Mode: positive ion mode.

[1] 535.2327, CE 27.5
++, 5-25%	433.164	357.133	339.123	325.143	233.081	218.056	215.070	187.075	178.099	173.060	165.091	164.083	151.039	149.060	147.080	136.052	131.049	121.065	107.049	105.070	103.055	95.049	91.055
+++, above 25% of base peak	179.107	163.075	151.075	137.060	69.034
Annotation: Tentative formulas, best first: C31H35O8+, score 0.81. If C31H35O8+: assigned ions: 433.164 C26H25O6+, 357.133 C20H21O6+, 339.123 C20H19O5+, 325.143 C20H21O4+, 233.081 C13H13O4+, 215.070 C13H11O3+, 187.075 C12H11O2+, 179.107 C11H15O2+, 173.060 C11H9O2+, 165.091 C10H13O2+, 163.075 C10H11O2+, 151.075 C9H11O2+, 151.039 C8H7O3+, 149.060 C9H9O2+, 147.080 C10H11O+, 137.060 C8H9O2+, 131.049 C9H7O+, 121.065 C8H9O+, 107.049 C7H7O+, 105.070 C8H9+, 103.055 C8H7+, 95.049 C6H7O+, 91.055 C7H7+, 69.034 C4H5O+. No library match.

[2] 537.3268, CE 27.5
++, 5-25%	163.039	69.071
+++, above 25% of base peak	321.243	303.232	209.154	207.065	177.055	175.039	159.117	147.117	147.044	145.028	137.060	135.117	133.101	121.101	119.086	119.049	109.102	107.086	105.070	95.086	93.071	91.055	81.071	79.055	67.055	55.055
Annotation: Fragments with one fitting formula: 159.117 C12H15+, 147.117 C11H15+, 135.117 C10H15+, 133.101 C10H13+, 121.101 C9H13+, 119.086 C9H11+, 109.102 C8H13+, 107.086 C8H11+, 105.070 C8H9+, 95.086 C7H11+, 93.071 C7H9+, 91.055 C7H7+, 81.071 C6H9+. Formula: undetermined. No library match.

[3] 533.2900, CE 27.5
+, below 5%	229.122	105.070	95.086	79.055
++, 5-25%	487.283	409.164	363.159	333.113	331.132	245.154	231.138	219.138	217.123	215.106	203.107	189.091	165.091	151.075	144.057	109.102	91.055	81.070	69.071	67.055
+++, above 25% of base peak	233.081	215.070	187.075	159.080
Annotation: Best ion formula, uncertain: C33H41O6+.
Peak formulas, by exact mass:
  487.283 = C32H39O4+ (loss of CH2O2)
  409.164 = C24H25O6+
  363.159 = C23H23O4+
  333.113 = C21H17O4+
  245.154 = C16H21O2+
  233.081 = C13H13O4+
  231.138 = C15H19O2+
  229.122 = C15H17O2+
  219.138 = C14H19O2+
  217.123 = C14H17O2+
  215.070 = C13H11O3+
  203.107 = C13H15O2+
  189.091 = C12H13O2+
  187.075 = C12H11O2+
  165.091 = C10H13O2+
  159.080 = C11H11O+
  151.075 = C9H11O2+
  109.102 = C8H13+
  105.070 = C8H9+
  95.086 = C7H11+
  91.055 = C7H7+
  81.070 = C6H9+
  79.055 = C6H7+
  69.071 = C5H9+
  67.055 = C5H7+

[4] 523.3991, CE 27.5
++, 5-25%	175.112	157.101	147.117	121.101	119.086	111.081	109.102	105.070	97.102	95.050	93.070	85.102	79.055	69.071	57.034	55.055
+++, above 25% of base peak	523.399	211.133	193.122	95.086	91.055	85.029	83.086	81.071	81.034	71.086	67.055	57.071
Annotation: Best ion formula, uncertain: C31H55O6+.
Peak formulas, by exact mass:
  523.399 = C31H55O6+ precursor
  211.133 = C12H19O3+
  193.122 = C12H17O2+
  175.112 = C12H15O+
  157.101 = C12H13+
  147.117 = C11H15+
  121.101 = C9H13+
  119.086 = C9H11+
  111.081 = C7H11O+
  109.102 = C8H13+
  105.070 = C8H9+
  97.102 = C7H13+
  95.086 = C7H11+
  95.050 = C6H7O+
  93.070 = C7H9+
  91.055 = C7H7+
  85.102 = C6H13+
  85.029 = C4H5O2+
  83.086 = C6H11+
  81.071 = C6H9+
  81.034 = C5H5O+
  79.055 = C6H7+
  71.086 = C5H11+
  69.071 = C5H9+
  67.055 = C5H7+
  57.071 = C4H9+
  57.034 = C3H5O+
  55.055 = C4H7+

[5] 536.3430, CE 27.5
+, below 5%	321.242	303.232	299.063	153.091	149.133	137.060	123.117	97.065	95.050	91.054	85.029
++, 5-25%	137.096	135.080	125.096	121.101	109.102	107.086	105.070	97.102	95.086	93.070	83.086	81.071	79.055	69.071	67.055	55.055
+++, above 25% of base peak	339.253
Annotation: Tentative formulas, best first: C26H50NO10+, score 0.50. If C26H50NO10+: fragment formulas: 339.253 C20H35O4+, 153.091 C9H13O2+, 137.096 C9H13O+, 137.060 C8H9O2+, 135.080 C9H11O+, 125.096 C8H13O+, 121.101 C9H13+, 109.102 C8H13+, 107.086 C8H11+, 105.070 C8H9+, 97.102 C7H13+, 97.065 C6H9O+, 95.086 C7H11+, 93.070 C7H9+, 91.054 C7H7+, 83.086 C6H11+, 81.071 C6H9+, 79.055 C6H7+, 69.071 C5H9+, 67.055 C5H7+, 55.055 C4H7+. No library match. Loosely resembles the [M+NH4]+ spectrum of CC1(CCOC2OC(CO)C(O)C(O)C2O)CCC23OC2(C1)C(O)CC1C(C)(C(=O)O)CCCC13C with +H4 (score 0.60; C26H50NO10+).

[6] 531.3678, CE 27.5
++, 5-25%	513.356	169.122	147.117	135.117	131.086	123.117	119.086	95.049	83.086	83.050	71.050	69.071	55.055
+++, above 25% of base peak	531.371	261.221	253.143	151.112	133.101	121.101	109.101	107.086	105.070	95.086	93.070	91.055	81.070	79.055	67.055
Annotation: Ion C32H51O6+, likely [M+H]+ of C32H50O6; structure open.
Peak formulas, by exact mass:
  531.371 = C32H51O6+ precursor
  261.221 = C18H29O+
  253.143 = C14H21O4+
  169.122 = C10H17O2+
  151.112 = C10H15O+
  147.117 = C11H15+
  135.117 = C10H15+
  133.101 = C10H13+
  131.086 = C10H11+
  123.117 = C9H15+
  121.101 = C9H13+
  119.086 = C9H11+
  109.101 = C8H13+
  107.086 = C8H11+
  105.070 = C8H9+
  95.086 = C7H11+
  95.049 = C6H7O+
  93.070 = C7H9+
  91.055 = C7H7+
  83.086 = C6H11+
  83.050 = C5H7O+
  81.070 = C6H9+
  79.055 = C6H7+
  71.050 = C4H7O+
  69.071 = C5H9+
  67.055 = C5H7+
  55.055 = C4H7+

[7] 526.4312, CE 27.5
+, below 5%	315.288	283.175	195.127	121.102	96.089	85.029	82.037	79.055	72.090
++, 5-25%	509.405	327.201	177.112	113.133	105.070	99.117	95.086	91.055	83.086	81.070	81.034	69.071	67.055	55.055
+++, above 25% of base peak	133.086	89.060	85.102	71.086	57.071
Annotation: [M+NH4]+ of C27H56O8; a weak lead is CCCCCCCCCCCCCOCCOCCOCCOCCOCCOCCOCCO or something close to it. Likely class: Organooxygen compounds.
Ranked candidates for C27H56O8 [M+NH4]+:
  CCCCCCCCCCCCCOCCOCCOCCOCCOCCOCCOCCO 0.67
  CC(C)CCCCCCCCCCOCCOCCOCCOCCOCCOCCOCCO 0.04
  something else 0.29
Peak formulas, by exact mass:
  509.405 = C27H57O8+ (loss of NH3)
  327.201 = C14H31O8+
  283.175 = C12H27O7+
  113.133 = C8H17+
  105.070 = C8H9+
  99.117 = C7H15+
  95.086 = C7H11+
  91.055 = C7H7+
  85.102 = C6H13+
  83.086 = C6H11+
  81.070 = C6H9+
  81.034 = C5H5O+
  79.055 = C6H7+
  71.086 = C5H11+
  69.071 = C5H9+
  67.055 = C5H7+
  57.071 = C4H9+
  55.055 = C4H7+

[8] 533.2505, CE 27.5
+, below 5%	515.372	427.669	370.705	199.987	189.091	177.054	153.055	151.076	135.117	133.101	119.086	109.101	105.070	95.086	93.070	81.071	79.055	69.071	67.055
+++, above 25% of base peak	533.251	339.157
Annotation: Fragments with one fitting formula: 153.055 C8H9O3+, 151.076 C9H11O2+, 119.086 C9H11+, 95.086 C7H11+, 93.070 C7H9+, 79.055 C6H7+, 67.055 C5H7+. Tentative formulas, best first: C25H42O10P+, score 0.28; C30H38NaO7+, score 0.16. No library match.

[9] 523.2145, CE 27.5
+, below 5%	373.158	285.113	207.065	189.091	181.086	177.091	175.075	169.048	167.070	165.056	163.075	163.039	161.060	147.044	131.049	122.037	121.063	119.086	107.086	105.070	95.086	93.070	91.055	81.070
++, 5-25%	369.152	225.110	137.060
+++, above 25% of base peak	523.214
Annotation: Best ion formula, uncertain: C24H36NaO11+.
Peak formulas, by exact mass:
  523.214 = C24H36NaO11+ precursor
  369.152 = C16H26NaO8+
  285.113 = C17H17O4+
  225.110 = C10H18NaO4+
  207.065 = C11H11O4+
  189.091 = C12H13O2+
  181.086 = C10H13O3+
  177.091 = C11H13O2+
  175.075 = C11H11O2+
  169.048 = C6H10NaO4+
  167.070 = C9H11O3+
  163.075 = C10H11O2+
  163.039 = C9H7O3+
  161.060 = C10H9O2+
  147.044 = C9H7O2+
  137.060 = C8H9O2+
  131.049 = C9H7O+
  122.037 = C7H6O2+•
  121.063 = C6H10NaO+
  119.086 = C9H11+
  107.086 = C8H11+
  105.070 = C8H9+
  95.086 = C7H11+
  93.070 = C7H9+
  91.055 = C7H7+
  81.070 = C6H9+

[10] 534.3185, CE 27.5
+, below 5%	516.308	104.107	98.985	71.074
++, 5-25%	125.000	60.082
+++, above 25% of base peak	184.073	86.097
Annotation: Probably PC 18:2, C26H48NO8P, as [M+H]+.
Peak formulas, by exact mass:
  184.073 = C5H15NO4P+
  125.000 = C2H6O4P+
  86.097 = C5H12N+
  60.082 = C3H10N+

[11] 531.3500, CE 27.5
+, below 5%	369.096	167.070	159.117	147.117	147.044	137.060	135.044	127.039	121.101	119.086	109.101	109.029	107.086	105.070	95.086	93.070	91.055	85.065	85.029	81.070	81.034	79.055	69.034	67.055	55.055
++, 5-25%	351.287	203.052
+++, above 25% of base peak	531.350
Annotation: Neutral losses: C6H12O6 to 351.287. Fragments with one fitting formula: 159.117 C12H15+, 147.117 C11H15+, 137.060 C8H9O2+, 127.039 C6H7O3+, 121.101 C9H13+, 119.086 C9H11+, 109.101 C8H13+, 109.029 C6H5O2+, 107.086 C8H11+, 105.070 C8H9+, 95.086 C7H11+, 93.070 C7H9+, 91.055 C7H7+, 85.065 C5H9O+, 85.029 C4H5O2+, 81.070 C6H9+, 81.034 C5H5O+, 79.055 C6H7+, 69.034 C4H5O+. Tentative formulas, best first: C26H52NaO9+, score 0.11. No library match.

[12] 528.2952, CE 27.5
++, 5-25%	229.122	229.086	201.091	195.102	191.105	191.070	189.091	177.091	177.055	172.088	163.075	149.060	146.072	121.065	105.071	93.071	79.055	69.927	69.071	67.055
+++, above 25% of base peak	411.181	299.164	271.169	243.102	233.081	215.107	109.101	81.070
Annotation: Best ion formula, uncertain: C30H42NO7+.
Peak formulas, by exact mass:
  411.181 = C24H27O6+
  299.164 = C19H23O3+
  271.169 = C18H23O2+
  243.102 = C15H15O3+
  233.081 = C13H13O4+
  229.122 = C15H17O2+
  229.086 = C14H13O3+
  215.107 = C14H15O2+
  201.091 = C13H13O2+
  195.102 = C11H15O3+
  191.070 = C11H11O3+
  189.091 = C12H13O2+
  177.091 = C11H13O2+
  177.055 = C10H9O3+
  163.075 = C10H11O2+
  149.060 = C9H9O2+
  121.065 = C8H9O+
  109.101 = C8H13+
  105.071 = C8H9+
  93.071 = C7H9+
  81.070 = C6H9+
  79.055 = C6H7+
  69.071 = C5H9+
  67.055 = C5H7+

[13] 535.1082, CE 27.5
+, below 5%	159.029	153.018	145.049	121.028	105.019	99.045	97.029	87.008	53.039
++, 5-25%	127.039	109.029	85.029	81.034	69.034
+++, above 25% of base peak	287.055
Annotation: [M+H]+ of C24H22O14; probably UNII-Y21Y84KXUM, O=C(O)CC(=O)OCC1OC(Oc2c(-c3ccc(O)cc3)oc3cc(O)cc(O)c3c2=O)C(O)C(O)C1O or a near isomer. Likely class: Flavonoids.
Ranked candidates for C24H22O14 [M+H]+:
  UNII-Y21Y84KXUM, O=C(O)CC(=O)OCC1OC(Oc2c(-c3ccc(O)cc3)oc3cc(O)cc(O)c3c2=O)C(O)C(O)C1O 0.75
  something else 0.25
Peak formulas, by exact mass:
  287.055 = C15H11O6+
  127.039 = C6H7O3+
  109.029 = C6H5O2+
  87.008 = C3H3O3+
  85.029 = C4H5O2+
  81.034 = C5H5O+
  69.034 = C4H5O+

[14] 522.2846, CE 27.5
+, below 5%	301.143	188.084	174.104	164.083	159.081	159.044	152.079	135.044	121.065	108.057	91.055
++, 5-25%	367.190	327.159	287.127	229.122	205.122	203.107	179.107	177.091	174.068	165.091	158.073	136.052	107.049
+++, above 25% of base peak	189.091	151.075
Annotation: Best ion formula, uncertain: C31H40NO6+.
Peak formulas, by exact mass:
  367.190 = C23H27O4+
  327.159 = C20H23O4+
  229.122 = C15H17O2+
  205.122 = C13H17O2+
  203.107 = C13H15O2+
  189.091 = C12H13O2+
  179.107 = C11H15O2+
  177.091 = C11H13O2+
  174.068 = C11H10O2+•
  165.091 = C10H13O2+
  151.075 = C9H11O2+
  121.065 = C8H9O+
  107.049 = C7H7O+
  91.055 = C7H7+

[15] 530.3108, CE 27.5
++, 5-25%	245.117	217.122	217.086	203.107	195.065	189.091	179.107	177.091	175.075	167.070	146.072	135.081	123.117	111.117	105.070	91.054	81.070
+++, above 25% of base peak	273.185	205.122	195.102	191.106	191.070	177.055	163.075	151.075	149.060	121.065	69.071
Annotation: Best ion formula, uncertain: C30H44NO7+.
Peak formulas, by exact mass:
  273.185 = C18H25O2+
  245.117 = C15H17O3+
  217.122 = C14H17O2+
  217.086 = C13H13O3+
  205.122 = C13H17O2+
  203.107 = C13H15O2+
  195.102 = C11H15O3+
  195.065 = C10H11O4+
  191.106 = C12H15O2+
  191.070 = C11H11O3+
  189.091 = C12H13O2+
  179.107 = C11H15O2+
  177.091 = C11H13O2+
  177.055 = C10H9O3+
  175.075 = C11H11O2+
  167.070 = C9H11O3+
  163.075 = C10H11O2+
  151.075 = C9H11O2+
  149.060 = C9H9O2+
  135.081 = C9H11O+
  123.117 = C9H15+
  121.065 = C8H9O+
  111.117 = C8H15+
  105.070 = C8H9+
  91.054 = C7H7+
  81.070 = C6H9+
  69.071 = C5H9+

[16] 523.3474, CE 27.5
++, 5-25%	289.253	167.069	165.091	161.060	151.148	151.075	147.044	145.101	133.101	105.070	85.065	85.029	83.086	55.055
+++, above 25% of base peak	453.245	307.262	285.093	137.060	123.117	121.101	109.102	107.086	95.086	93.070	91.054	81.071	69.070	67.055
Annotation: Fragments with one fitting formula: 151.148 C11H19+, 145.101 C11H13+, 133.101 C10H13+, 123.117 C9H15+, 121.101 C9H13+, 109.102 C8H13+, 107.086 C8H11+, 105.070 C8H9+, 95.086 C7H11+, 93.070 C7H9+, 91.054 C7H7+, 85.065 C5H9O+, 85.029 C4H5O2+, 83.086 C6H11+, 69.070 C5H9+. Formula: undetermined. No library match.

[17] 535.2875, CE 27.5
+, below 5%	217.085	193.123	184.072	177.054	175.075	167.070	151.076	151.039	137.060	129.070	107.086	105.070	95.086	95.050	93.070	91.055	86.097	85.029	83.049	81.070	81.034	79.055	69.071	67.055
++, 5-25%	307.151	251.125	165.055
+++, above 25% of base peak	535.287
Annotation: Fragments with one fitting formula: 167.070 C9H11O3+, 151.076 C9H11O2+, 129.070 C10H9+, 107.086 C8H11+, 105.070 C8H9+, 95.086 C7H11+, 95.050 C6H7O+, 93.070 C7H9+, 91.055 C7H7+, 83.049 C5H7O+, 81.070 C6H9+, 81.034 C5H5O+, 79.055 C6H7+. Formula: undetermined. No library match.

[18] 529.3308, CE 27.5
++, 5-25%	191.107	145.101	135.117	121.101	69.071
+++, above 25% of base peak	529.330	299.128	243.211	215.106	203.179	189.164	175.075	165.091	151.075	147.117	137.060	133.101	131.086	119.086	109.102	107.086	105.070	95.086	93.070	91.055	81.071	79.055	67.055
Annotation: Tentative formulas, best first: C35H45O4+, score 0.77. If C35H45O4+: fragment formulas: 299.128 C18H19O4+, 243.211 C18H27+, 215.106 C14H15O2+, 203.179 C15H23+, 191.107 C12H15O2+, 189.164 C14H21+, 175.075 C11H11O2+, 165.091 C10H13O2+, 151.075 C9H11O2+, 147.117 C11H15+, 145.101 C11H13+, 137.060 C8H9O2+, 135.117 C10H15+, 133.101 C10H13+, 131.086 C10H11+, 121.101 C9H13+, 119.086 C9H11+, 109.102 C8H13+, 107.086 C8H11+, 105.070 C8H9+, 95.086 C7H11+, 93.070 C7H9+, 91.055 C7H7+, 81.071 C6H9+, 79.055 C6H7+, 69.071 C5H9+, 67.055 C5H7+. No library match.

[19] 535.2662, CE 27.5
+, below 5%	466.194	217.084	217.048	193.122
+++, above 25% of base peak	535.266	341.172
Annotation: Best ion formula, uncertain: C30H40NaO7+.
Peak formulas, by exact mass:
  535.266 = C30H40NaO7+ precursor
  341.172 = C19H26NaO4+
  217.048 = C10H10NaO4+

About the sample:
Organism listed for the study: Cinnamomum camphora
Acquired on: Q Exactive
Study: Reference metabolome of Cinnamomum camphora, several tissues, redundant spectra removed
